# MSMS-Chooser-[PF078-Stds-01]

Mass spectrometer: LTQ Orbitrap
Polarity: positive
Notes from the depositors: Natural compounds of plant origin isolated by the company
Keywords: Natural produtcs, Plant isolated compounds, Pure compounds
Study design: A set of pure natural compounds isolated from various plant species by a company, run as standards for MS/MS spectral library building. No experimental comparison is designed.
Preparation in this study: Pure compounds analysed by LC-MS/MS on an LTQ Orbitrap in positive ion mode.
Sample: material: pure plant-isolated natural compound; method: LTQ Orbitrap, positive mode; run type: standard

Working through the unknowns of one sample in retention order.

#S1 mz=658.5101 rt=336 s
• [89.0600:1.000] = C4H9O2+
• [133.0856:0.448] = C6H13O3+
• [658.5128:0.413] = precursor
• [459.2793:0.396] = C20H43O11+
• [87.0445:0.118] = C4H7O2+
• [177.1114:0.077] = C8H17O4+
• [308.0105:0.060]
• [71.0863:0.052] = C5H11+
-> Likely formula C33H68O11 ([M+NH4]+, ion C33H72NO11+).
Structure candidates for C33H68O11 [M+NH4]+, most likely first: C13-Alcohol-10-ethoxylate, CCCCCCCCCCCCCOCCOCCOCCOCCOCCOCCOCCOCCOCCOCCO, p=23%; CCCCCCCCCCCC(C)OCCOCCOCCOCCOCCOCCOCCOCCOCCOCCO, p=20%; CC(C)CCCCCCCCCCOCCOCCOCCOCCOCCOCCOCCOCCOCCOCCO, p=5%; other, p=52%

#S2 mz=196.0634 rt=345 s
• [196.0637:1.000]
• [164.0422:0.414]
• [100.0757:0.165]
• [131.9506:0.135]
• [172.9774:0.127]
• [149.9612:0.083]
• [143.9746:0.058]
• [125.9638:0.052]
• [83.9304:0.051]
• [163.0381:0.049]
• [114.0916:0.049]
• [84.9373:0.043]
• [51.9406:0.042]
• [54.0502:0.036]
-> Tentative composition C6H14NO4S+.

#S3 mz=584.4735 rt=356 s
• [89.0600:1.000] = C4H9O2+
• [133.0858:0.510] = C6H13O3+
• [371.2276:0.458] = C16H35O9+
• [584.4736:0.230] = precursor
• [177.1118:0.098] = C8H17O4+
• [87.0444:0.051] = C4H7O2+
-> Tentatively CCCCCCCCCCCCCCOCCOCCOCCOCCOCCOCCOCCOCCO or a related isomer (C30H62O9, [M+NH4]+). Class: Organooxygen compounds.
Structure candidates for C30H62O9 [M+NH4]+, most likely first: CCCCCCCCCCCCCCOCCOCCOCCOCCOCCOCCOCCOCCO, p=60%; other, p=40%

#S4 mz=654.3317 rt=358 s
• [637.3051:1.000] = C33H51O8P2+
• [581.2413:0.735] = C29H43O8P2+
• [337.0221:0.385]
• [525.1822:0.289] = C25H35O8P2+
• [57.0705:0.224] = C4H9+
• [147.1165:0.223] = C11H15+
• [393.0853:0.208] = C15H23O8P2+
• [83.0496:0.157] = C5H7O+
• [469.1152:0.102] = C21H27O8P2+
• [517.7330:0.061]
• [91.0548:0.060] = C7H7+
• [486.6880:0.056]
• [196.1080:0.051]
• [90.8944:0.050]
• [99.0332:0.048]
-> Tentatively CC(C)(C)c1ccc(OP2(=O)OCC3(CO2)COP(=O)(Oc2ccc(C(C)(C)C)cc2C(C)(C)C)OC3)c(C(C)(C)C)c1 (C33H50O8P2, [M+NH4]+).
Structure candidates for C33H50O8P2 [M+NH4]+, most likely first: CC(C)(C)c1ccc(OP2(=O)OCC3(CO2)COP(=O)(Oc2ccc(C(C)(C)C)cc2C(C)(C)C)OC3)c(C(C)(C)C)c1, p=65%; other, p=35%

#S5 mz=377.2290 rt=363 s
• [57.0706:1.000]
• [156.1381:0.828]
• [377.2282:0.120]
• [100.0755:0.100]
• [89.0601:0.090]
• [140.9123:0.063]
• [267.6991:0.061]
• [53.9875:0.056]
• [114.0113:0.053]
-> Ranked ion formulas (unconfirmed): C17H33N2O7+ (score 0.35, explains 72%). By mass alone: 89.0601 C4H9O2+, 57.0706 C4H9+.

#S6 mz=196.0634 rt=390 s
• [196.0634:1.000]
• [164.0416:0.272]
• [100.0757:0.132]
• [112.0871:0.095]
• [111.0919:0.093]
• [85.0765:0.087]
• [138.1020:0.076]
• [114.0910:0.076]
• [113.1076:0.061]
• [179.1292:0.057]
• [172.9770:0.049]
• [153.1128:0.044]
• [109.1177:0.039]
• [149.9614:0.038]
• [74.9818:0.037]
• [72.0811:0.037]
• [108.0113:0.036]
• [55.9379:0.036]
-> Tentative composition C6H14NO4S+.

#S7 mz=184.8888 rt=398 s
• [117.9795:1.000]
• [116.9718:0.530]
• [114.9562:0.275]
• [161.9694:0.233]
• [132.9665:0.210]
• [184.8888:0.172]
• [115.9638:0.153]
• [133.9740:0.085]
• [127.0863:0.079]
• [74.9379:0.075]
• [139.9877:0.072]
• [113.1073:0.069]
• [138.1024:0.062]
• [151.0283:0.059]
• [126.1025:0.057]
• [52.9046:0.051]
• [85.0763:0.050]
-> Likely inorganic or metal-containing ion.

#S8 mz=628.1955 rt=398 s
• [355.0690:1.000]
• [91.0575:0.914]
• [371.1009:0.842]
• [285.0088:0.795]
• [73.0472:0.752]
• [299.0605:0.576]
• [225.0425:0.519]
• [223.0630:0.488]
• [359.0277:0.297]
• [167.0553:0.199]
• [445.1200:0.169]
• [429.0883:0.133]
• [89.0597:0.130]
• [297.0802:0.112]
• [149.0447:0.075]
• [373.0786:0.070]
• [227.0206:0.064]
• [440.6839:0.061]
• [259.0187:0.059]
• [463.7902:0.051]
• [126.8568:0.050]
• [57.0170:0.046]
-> Likely siloxane background ion.

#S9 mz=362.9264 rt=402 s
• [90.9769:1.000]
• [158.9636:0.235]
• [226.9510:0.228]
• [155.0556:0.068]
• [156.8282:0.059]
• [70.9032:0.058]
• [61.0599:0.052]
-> Likely inorganic or metal-containing ion.

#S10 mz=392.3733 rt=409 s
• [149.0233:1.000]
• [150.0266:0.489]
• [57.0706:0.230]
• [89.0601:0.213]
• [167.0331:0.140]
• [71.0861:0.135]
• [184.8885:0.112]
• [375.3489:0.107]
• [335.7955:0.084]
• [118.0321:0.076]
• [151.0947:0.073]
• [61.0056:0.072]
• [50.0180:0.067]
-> Ion formula C22H50NO4+; adduct and structure open.

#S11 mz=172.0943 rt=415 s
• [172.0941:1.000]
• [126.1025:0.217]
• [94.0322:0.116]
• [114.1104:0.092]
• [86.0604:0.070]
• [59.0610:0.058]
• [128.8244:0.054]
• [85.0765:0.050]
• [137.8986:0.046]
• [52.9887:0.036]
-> No confident match or formula.

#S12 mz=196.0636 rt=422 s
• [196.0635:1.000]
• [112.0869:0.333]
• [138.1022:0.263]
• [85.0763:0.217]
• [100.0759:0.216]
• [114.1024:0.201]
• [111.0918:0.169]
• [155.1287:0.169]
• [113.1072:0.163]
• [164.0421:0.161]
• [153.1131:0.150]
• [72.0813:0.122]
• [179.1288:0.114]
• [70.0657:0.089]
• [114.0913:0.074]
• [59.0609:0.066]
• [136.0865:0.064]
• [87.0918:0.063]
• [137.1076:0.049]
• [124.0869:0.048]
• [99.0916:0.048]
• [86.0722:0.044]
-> Tentative composition C6H14NO4S+. Much of the strong signal is not assigned to this ion.

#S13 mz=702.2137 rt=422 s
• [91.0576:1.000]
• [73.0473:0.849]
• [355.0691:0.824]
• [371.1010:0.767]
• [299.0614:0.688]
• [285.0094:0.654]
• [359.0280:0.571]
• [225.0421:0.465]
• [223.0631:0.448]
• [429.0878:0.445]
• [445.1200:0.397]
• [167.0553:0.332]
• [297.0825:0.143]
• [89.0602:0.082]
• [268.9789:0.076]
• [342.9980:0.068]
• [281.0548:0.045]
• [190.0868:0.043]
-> Likely siloxane background ion.

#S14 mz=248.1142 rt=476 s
• [161.0820:1.000] = C8H9N4+
• [179.0924:0.729] = C8H11N4O+
• [137.0819:0.663] = C6H9N4+
• [202.1086:0.213] = C10H12N5+
• [220.1198:0.139] = C10H14N5O+
• [95.0603:0.125] = C5H7N2+
• [207.0863:0.106] = C9H11N4O2+
• [120.0556:0.096] = C6H6N3+
• [165.0768:0.055] = C7H9N4O+
• [136.9438:0.049]
• [114.1137:0.049]
• [95.0664:0.045]
• [203.9731:0.044]
• [105.1309:0.043]
• [83.1199:0.042]
• [62.0726:0.041]
-> Tentative composition C11H14N5O2+.

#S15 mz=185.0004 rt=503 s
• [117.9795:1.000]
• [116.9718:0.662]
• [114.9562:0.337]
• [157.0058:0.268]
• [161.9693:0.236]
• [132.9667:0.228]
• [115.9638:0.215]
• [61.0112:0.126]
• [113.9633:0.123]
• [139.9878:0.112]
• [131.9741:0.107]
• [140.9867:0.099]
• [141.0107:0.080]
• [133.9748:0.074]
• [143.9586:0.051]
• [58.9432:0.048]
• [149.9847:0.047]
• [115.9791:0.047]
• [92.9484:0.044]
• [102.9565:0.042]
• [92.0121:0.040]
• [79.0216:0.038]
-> Likely inorganic or metal-containing ion.
